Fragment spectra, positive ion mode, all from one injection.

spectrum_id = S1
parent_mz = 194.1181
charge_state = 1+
58.066|23 C3H8N+ (loss of C8H8O2)
81.070|14 C6H9+ (loss of C5H7NO2)
89.060|13
93.070|17 C7H9+ (loss of C4H7NO2)
107.049|18 C7H7O+ (loss of C4H9NO)
113.964|24
135.044|88 C8H7O2+ (loss of C3H9N)
136.048|14
174.985|28
194.117|100 C11H16NO2+ precursor
END
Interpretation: Best ion formula, uncertain: C11H16NO2+. It comes off at 131 s.

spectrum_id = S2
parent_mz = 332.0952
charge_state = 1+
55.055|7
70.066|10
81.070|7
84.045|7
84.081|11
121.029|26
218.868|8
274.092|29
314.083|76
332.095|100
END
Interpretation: Ion formula C11H19NNaO9+; adduct and structure open. It comes off at 131 s.

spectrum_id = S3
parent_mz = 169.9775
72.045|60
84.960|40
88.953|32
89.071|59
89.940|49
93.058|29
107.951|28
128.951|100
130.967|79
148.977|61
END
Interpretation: Likely inorganic or metal-containing ion. It comes off at 132 s.

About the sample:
MS platform: Q Exactive
Sample: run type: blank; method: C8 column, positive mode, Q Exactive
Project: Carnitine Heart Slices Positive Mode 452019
